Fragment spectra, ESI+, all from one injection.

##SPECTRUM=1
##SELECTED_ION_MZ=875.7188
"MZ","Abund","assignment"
"283.2641","1000","C18H35O2+"
"284.2679","206",""
"285.2709","16",""
"311.2957","937","C20H39O2+"
"312.2995","188",""
"313.3004","22",""
"327.2881","11",""
"355.3238","14",""
[M+H]+ of C50H98O11; a weak lead is CCCCCCCCCCCCCCCCCC(=O)OCCOCCOCCOCCOCCOCCOCCOCCOC(=O)CCCCCCCCCCCCCCC or something close to it. tR 7.5 min.
Chance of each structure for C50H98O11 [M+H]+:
- CCCCCCCCCCCCCCCCCC(=O)OCCOCCOCCOCCOCCOCCOCCOCCOC(=O)CCCCCCCCCCCCCCC: 0.40
- other: 0.60

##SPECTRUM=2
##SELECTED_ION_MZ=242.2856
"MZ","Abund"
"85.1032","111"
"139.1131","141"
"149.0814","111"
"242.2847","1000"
The ion is C16H36N+. A better scan would help confirm this. tR 8.1 min.

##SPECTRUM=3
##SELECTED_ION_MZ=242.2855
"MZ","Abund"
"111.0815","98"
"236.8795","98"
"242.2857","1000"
Ion formula probably C16H36N+. A better scan would help confirm this. tR 7.5 min.

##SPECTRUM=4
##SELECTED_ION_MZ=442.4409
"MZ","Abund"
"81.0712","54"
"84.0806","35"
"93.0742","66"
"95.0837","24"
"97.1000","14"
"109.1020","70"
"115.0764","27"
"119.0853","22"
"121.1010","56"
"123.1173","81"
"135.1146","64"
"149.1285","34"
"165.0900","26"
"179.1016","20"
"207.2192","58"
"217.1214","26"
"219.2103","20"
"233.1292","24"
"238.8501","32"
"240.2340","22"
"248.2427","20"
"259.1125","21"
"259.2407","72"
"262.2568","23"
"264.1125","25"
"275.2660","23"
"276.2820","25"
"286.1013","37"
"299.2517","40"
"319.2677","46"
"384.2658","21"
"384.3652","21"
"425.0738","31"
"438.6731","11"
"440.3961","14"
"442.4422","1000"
Ion formula probably C31H56N+. tR 8.1 min.

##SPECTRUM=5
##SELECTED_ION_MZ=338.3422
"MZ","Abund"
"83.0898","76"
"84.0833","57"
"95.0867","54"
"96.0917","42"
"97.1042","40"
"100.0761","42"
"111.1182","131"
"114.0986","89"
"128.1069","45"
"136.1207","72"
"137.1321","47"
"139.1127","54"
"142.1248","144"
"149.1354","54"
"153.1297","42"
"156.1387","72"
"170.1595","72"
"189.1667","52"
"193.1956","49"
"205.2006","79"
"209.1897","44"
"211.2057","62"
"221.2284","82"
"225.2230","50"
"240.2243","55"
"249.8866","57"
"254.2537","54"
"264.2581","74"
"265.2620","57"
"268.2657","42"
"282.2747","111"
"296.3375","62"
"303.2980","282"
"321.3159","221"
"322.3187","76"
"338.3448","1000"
Precursor loses NH3 to 321.3159. tR 8.0 min.

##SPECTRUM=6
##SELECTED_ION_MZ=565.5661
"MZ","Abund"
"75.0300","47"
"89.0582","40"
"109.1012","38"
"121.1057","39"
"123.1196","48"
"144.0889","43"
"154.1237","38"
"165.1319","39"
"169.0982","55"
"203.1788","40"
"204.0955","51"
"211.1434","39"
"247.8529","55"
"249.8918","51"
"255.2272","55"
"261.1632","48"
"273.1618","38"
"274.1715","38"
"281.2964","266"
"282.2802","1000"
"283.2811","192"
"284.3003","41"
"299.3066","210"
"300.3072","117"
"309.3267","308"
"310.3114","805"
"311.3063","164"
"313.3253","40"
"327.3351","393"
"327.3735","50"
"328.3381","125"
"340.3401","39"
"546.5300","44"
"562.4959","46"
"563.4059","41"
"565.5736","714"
Ranked ion formulas (unconfirmed): C36H73N2O2+ (63% of fragment height). Top candidate: [M+H]+ of C36H72N2O2. If C36H73N2O2+: assigned ions: 327.3735 C21H47N2+, 327.3351 C20H43N2O+, 311.3063 C19H39N2O+, 310.3114 C20H40NO+, 309.3267 C20H41N2+, 299.3066 C18H39N2O+, 282.2802 C18H36NO+, 281.2964 C18H37N2+, 203.1788 C15H23+. tR 8.0 min.

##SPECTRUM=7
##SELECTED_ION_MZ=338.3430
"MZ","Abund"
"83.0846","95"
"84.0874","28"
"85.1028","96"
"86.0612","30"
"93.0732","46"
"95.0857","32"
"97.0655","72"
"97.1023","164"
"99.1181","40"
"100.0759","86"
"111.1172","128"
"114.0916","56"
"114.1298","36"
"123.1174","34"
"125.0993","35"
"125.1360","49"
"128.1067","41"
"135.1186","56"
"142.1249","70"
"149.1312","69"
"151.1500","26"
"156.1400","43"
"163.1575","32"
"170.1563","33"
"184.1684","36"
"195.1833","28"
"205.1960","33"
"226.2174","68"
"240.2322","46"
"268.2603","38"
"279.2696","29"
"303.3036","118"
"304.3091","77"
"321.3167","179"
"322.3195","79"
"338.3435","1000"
Tentatively the lipid FA 22:1 amide (C22H43NO, [M+H]+). tR 7.5 min.

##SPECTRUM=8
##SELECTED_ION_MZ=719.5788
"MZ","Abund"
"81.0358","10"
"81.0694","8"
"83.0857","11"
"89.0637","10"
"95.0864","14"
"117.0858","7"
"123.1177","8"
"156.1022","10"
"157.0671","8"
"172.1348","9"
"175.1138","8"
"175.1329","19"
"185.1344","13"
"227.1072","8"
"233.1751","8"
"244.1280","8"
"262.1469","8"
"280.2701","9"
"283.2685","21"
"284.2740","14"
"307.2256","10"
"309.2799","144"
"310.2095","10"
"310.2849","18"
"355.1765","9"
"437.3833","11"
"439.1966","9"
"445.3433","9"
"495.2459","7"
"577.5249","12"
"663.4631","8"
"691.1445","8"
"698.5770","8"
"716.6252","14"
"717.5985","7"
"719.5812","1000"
Unknown. tR 8.1 min.

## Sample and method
Instrument: maXis
Run type: blank
Method: RP C18 LC-MS/MS positive, maXis qTOF
Title: AMG 500 antibiotics 09222016
Tags: Fecal, American Gut, antibiotic
